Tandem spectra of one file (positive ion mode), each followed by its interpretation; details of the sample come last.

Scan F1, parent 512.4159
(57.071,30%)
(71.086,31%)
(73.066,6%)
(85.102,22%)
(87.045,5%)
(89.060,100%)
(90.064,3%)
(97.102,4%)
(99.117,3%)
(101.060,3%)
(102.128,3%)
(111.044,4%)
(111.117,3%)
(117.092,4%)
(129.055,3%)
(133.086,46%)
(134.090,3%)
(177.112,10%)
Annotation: Fragment formulas: 133.086 C6H13O3+, 89.060 C4H9O2+, 71.086 C5H11+, 57.071 C4H9+. [M+NH4]+ of C26H54O8; a weak lead is Dodecylheptaglycol, CCCCCCCCCCCCOCCOCCOCCOCCOCCOCCOCCO or something close to it. Observed at 0.7 min.
Chance of each structure for C26H54O8 [M+NH4]+: Dodecylheptaglycol, CCCCCCCCCCCCOCCOCCOCCOCCOCCOCCOCCO, p=0.53; something else, p=0.47

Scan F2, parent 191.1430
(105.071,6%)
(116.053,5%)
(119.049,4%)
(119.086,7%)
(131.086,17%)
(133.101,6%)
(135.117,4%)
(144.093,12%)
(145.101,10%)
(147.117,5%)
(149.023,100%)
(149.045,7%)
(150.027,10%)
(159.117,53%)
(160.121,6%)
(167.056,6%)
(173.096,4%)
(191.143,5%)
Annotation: Precursor loses CH4O to 159.117, C2H6O to 145.101. Peaks explained: 159.117 C12H15+, 145.101 C11H13+, 133.101 C10H13+, 131.086 C10H11+, 119.086 C9H11+, 105.071 C8H9+. Ion formula C13H19O+; adduct and structure open. Observed at 0.5 min.

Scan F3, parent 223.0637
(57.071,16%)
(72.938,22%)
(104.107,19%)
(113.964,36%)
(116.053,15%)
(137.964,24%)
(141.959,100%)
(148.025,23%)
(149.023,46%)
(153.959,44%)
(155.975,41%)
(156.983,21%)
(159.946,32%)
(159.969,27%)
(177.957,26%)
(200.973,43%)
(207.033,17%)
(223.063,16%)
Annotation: Not annotated. Observed at 0.2 min.

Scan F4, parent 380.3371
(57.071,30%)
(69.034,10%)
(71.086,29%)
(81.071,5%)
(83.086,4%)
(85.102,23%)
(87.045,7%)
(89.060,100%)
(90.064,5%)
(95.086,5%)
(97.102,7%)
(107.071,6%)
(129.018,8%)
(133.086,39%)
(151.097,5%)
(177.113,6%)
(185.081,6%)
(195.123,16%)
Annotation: Fragments: 85.102 C6H13+, 71.086 C5H11+, 57.071 C4H9+. Likely 3,6,9,12-Tetraoxatetracosan-1-ol, CCCCCCCCCCCCOCCOCCOCCOCCO or a close isomer (C20H42O5, [M+NH4]+). Observed at 0.7 min.
Chance of each structure for C20H42O5 [M+NH4]+: 3,6,9,12-Tetraoxatetracosan-1-ol, CCCCCCCCCCCCOCCOCCOCCOCCO, p=0.78; 2-[2-[2-[2-(5-methylundecoxy)ethoxy]ethoxy]ethoxy]ethanol, CCCCCCC(C)CCCCOCCOCCOCCOCCO, p=0.05; something else, p=0.17

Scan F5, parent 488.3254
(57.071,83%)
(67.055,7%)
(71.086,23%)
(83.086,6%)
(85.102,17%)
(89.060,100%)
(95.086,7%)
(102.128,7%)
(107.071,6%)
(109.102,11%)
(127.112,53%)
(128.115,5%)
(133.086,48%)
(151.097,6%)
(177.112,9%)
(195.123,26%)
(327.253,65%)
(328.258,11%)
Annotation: Assigned ions: 89.060 C4H9O2+, 57.071 C4H9+. [M+NH4]+ of C22H46O8S; a weak lead is CCCCCCCCCCCCCCOCCOCCOCCOCCOS(=O)(=O)O or something close to it. Likely class: Organic sulfuric acids and derivatives. Observed at 0.8 min.
Chance of each structure for C22H46O8S [M+NH4]+: CCCCCCCCCCCCCCOCCOCCOCCOCCOS(=O)(=O)O, p=0.58; something else, p=0.42

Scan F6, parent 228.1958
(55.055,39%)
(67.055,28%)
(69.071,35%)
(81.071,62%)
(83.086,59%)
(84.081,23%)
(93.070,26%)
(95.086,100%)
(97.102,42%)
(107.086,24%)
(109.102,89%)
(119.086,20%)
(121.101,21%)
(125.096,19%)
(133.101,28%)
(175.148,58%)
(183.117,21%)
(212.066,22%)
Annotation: Peaks explained: 109.102 C8H13+, 95.086 C7H11+, 83.086 C6H11+, 81.071 C6H9+. [M+H]+ of C13H25NO2; a weak lead is 13-aminotridec-8-enoic acid, NCCCCC=CCCCCCCC(=O)O or something close to it. Likely class: Fatty Acyls. Observed at 0.6 min.
Chance of each structure for C13H25NO2 [M+H]+: 13-aminotridec-8-enoic acid, NCCCCC=CCCCCCCC(=O)O, p=0.63; something else, p=0.37

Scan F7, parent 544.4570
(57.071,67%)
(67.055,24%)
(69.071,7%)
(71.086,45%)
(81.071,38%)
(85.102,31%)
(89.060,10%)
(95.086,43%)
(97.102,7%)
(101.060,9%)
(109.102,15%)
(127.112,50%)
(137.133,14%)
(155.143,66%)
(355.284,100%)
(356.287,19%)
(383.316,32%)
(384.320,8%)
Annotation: Main product ions: 155.143 C10H19O+, 127.112 C8H15O+, 95.086 C7H11+, 81.071 C6H9+, 71.086 C5H11+, 57.071 C4H9+. Ion formula C31H62NO6+; adduct and structure open. Likely class: Glycerolipids. Observed at 0.5 min.

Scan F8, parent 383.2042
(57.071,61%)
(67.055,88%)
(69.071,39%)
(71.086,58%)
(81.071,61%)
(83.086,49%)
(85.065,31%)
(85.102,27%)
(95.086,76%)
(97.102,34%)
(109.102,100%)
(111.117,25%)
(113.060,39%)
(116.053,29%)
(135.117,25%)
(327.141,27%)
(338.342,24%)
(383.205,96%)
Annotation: [M+Na]+ of C18H32O7; best candidate, uncertain: Tributyl citrate, CCCCOC(=O)CC(O)(CC(=O)OCCCC)C(=O)OCCCC. Another ion of the same compound would help confirm this. Observed at 0.4 min.

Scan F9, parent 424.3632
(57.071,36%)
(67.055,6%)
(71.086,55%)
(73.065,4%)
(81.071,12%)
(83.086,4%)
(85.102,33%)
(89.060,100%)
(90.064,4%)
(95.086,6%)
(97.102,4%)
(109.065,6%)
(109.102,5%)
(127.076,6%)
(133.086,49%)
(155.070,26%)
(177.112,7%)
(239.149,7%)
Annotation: [M+NH4]+ of C22H46O6; a weak lead is Laureth-5, CCCCCCCCCCCCOCCOCCOCCOCCOCCO or something close to it. Observed at 0.7 min.
Chance of each structure for C22H46O6 [M+NH4]+: Laureth-5, CCCCCCCCCCCCOCCOCCOCCOCCOCCO, p=0.67; CCCCCC(C)CCCCCOCCOCCOCCOCCOCCO, p=0.07; CCCCCCCCC(C)CCOCCOCCOCCOCCOCCO, p=0.06; CCCCCCC(C)CCCCOCCOCCOCCOCCOCCO, p=0.03; something else, p=0.17

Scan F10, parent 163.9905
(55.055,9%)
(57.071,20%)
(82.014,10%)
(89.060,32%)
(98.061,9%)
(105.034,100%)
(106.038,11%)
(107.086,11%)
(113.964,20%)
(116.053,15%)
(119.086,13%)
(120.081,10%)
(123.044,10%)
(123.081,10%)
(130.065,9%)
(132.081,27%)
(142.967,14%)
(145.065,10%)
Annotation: Unknown. Observed at 0.2 min.

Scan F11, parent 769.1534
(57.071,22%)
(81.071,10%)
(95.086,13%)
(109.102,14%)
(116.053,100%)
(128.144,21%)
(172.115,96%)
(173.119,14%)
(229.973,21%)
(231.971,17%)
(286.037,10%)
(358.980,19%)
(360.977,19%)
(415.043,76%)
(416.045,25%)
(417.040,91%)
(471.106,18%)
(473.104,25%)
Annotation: Fragments with one fitting formula: 128.144 C8H18N+, 109.102 C8H13+, 95.086 C7H11+, 81.071 C6H9+. Observed at 0.4 min.

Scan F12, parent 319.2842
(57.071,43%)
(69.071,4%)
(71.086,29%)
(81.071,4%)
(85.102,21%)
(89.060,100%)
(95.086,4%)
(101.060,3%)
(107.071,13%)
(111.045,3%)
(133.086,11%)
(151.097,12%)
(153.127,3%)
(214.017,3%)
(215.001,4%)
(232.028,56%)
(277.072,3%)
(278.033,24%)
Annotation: Peaks explained: 151.097 C6H15O4+, 107.071 C4H11O3+, 85.102 C6H13+, 81.071 C6H9+, 71.086 C5H11+, 57.071 C4H9+. Likely Triethylene Glycol Monododecyl Ether, CCCCCCCCCCCCOCCOCCOCCO or a close isomer (C18H38O4, [M+H]+). Observed at 0.7 min.
Chance of each structure for C18H38O4 [M+H]+: Triethylene Glycol Monododecyl Ether, CCCCCCCCCCCCOCCOCCOCCO, p=0.76; something else, p=0.24

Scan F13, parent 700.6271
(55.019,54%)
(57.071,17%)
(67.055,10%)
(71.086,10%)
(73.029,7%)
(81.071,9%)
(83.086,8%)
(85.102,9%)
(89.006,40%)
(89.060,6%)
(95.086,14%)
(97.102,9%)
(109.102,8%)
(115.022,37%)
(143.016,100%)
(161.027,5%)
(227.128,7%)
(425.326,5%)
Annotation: Fragments with one fitting formula: 97.102 C7H13+, 95.086 C7H11+, 89.060 C4H9O2+, 85.102 C6H13+, 83.086 C6H11+, 81.071 C6H9+, 73.029 C3H5O2+. Observed at 0.2 min.

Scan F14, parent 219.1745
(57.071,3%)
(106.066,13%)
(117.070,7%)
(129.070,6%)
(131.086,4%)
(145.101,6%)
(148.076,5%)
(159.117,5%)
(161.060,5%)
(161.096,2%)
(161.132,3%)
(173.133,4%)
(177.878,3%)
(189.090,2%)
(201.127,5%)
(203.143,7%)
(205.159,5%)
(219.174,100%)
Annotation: Precursor loses C2H6O to 173.133. Assigned ions: 203.143 C14H19O+, 117.070 C9H9+. Ion formula C15H23O+; adduct and structure open. Observed at 0.8 min.

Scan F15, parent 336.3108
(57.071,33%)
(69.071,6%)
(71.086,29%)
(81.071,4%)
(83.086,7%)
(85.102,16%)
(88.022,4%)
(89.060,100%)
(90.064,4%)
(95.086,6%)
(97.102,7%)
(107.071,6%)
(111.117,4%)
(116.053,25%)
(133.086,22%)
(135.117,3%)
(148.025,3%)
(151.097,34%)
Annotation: Assigned ions: 151.097 C6H15O4+, 85.102 C6H13+, 71.086 C5H11+, 57.071 C4H9+. Likely Triethylene Glycol Monododecyl Ether, CCCCCCCCCCCCOCCOCCOCCO or a close isomer (C18H38O4, [M+NH4]+). Observed at 0.7 min.
Chance of each structure for C18H38O4 [M+NH4]+: Triethylene Glycol Monododecyl Ether, CCCCCCCCCCCCOCCOCCOCCO, p=0.76; 2-[2-[2-(10-methylundecoxy)ethoxy]ethoxy]ethanol, CC(C)CCCCCCCCCOCCOCCOCCO, p=0.03; something else, p=0.21

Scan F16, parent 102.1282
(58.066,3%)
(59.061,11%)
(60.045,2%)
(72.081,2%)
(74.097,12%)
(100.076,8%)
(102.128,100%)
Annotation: Precursor loses C2H4 to 74.097. Fragments with one fitting formula: 72.081 C4H10N+. Observed at 0.2 min.

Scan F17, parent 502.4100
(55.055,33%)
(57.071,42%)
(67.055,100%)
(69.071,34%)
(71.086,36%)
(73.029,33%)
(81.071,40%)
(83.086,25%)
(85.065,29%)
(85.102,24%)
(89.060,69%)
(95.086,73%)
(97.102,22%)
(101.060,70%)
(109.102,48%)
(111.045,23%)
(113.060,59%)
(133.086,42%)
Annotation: Tentative composition C28H56NO6+. The call may need more than this one scan. Observed at 0.6 min.

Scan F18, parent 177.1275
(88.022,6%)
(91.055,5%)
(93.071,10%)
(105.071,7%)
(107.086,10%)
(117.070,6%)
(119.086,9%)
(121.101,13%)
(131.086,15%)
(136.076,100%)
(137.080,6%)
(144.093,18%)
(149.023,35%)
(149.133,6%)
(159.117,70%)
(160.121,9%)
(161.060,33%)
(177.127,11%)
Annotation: Precursor loses H2O to 159.117, C2H6O to 131.086. Peaks explained: 159.117 C12H15+, 131.086 C10H11+. Ion C12H17O+, likely [M+H]+ of C12H16O; structure open. Some main peaks are unassigned, so the spectrum may be mixed. Observed at 0.8 min.

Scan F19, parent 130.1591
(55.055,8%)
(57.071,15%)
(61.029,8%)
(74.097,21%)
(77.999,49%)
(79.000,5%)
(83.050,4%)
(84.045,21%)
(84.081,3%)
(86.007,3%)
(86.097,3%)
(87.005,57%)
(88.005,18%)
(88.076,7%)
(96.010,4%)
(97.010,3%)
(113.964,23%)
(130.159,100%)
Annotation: Precursor loses C4H8 to 74.097. Peaks explained: 74.097 C4H12N+, 57.071 C4H9+, 55.055 C4H7+. Tentative composition C8H20N+. Some main peaks are unassigned, so the spectrum may be mixed. Observed at 0.5 min.

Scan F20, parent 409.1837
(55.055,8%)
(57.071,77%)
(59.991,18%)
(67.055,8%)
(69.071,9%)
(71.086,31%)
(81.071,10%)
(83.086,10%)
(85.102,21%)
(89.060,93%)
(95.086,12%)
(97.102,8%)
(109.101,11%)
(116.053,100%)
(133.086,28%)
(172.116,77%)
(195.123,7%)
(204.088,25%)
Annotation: Fragments with one fitting formula: 133.086 C6H13O3+, 109.101 C8H13+, 97.102 C7H13+, 95.086 C7H11+, 89.060 C4H9O2+, 85.102 C6H13+, 83.086 C6H11+, 81.071 C6H9+. Observed at 0.7 min.

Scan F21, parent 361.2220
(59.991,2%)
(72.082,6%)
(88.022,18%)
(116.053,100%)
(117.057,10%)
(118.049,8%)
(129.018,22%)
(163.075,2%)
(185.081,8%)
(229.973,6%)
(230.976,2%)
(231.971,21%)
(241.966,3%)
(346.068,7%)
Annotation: Fragments: 185.081 C9H13O4+, 129.018 C5H5O4+. Tentative composition C18H33O7+. Some main peaks are unassigned, so the spectrum may be mixed. Observed at 0.3 min.

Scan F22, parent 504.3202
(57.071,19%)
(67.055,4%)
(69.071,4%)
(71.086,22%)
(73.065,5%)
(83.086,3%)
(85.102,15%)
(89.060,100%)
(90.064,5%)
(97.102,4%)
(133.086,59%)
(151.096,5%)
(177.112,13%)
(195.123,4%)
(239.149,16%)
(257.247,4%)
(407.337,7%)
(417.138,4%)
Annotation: Assigned ions: 177.112 C8H17O4+, 133.086 C6H13O3+, 89.060 C4H9O2+, 85.102 C6H13+, 71.086 C5H11+, 57.071 C4H9+. [M+NH4]+ of C22H46O9S; a weak lead is C12-alkyl-5-ethoxy-sulfate, CCCCCCCCCCCCOCCOCCOCCOCCOCCOS(=O)(=O)O or something close to it. Observed at 0.7 min.
Chance of each structure for C22H46O9S [M+NH4]+: C12-alkyl-5-ethoxy-sulfate, CCCCCCCCCCCCOCCOCCOCCOCCOCCOS(=O)(=O)O, p=0.64; something else, p=0.36

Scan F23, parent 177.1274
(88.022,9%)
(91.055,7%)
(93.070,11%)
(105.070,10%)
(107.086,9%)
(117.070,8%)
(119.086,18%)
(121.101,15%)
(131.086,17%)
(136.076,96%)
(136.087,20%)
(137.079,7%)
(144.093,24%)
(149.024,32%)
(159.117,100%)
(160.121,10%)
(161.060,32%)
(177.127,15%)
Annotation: Precursor loses H2O to 159.117, C2H6O to 131.086. Peaks explained: 159.117 C12H15+, 131.086 C10H11+, 121.101 C9H13+, 119.086 C9H11+. Ion C12H17O+, likely [M+H]+ of C12H16O; structure open. Observed at 0.3 min.

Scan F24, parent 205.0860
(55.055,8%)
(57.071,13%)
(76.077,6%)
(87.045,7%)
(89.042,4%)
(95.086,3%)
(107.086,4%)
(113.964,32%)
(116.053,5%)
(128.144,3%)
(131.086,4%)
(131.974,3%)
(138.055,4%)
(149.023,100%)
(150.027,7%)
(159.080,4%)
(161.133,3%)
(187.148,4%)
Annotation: Precursor loses C4H8 to 149.023. Fragment formulas: 149.023 C8H5O3+, 87.045 C4H7O2+, 57.071 C4H9+, 55.055 C4H7+. [M+H-H2O]+ of C12H14O4; best candidate, uncertain: Monobutyl phthalate, CCCCOC(=O)c1ccccc1C(=O)O. Observed at 0.2 min.
Chance of each structure for C12H14O4 [M+H-H2O]+: Monobutyl phthalate, CCCCOC(=O)c1ccccc1C(=O)O, p=0.70; something else, p=0.30

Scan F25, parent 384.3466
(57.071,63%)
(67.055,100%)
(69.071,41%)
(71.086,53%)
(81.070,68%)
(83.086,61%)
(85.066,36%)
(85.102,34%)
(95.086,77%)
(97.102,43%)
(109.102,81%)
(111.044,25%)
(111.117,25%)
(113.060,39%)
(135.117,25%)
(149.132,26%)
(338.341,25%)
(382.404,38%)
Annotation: Assigned ions: 109.102 C8H13+, 95.086 C7H11+, 83.086 C6H11+, 81.070 C6H9+, 67.055 C5H7+, 57.071 C4H9+. Tentative composition C23H46NO3+. Observed at 0.2 min.

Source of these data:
Species: Streptomyces nojiriensis
MS platform: Q Exactive HF
Strain: JCM 3382
Genome: CP071139
Genotype: wild type
Material: culture extract
Title: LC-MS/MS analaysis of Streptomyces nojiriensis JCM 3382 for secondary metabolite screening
Tags: Streptomyces nojiriensis JCM 3382, antibiotics, nojirimycin, biosynthetic gene cluster, secondary metabolism, comparative genomics
Repository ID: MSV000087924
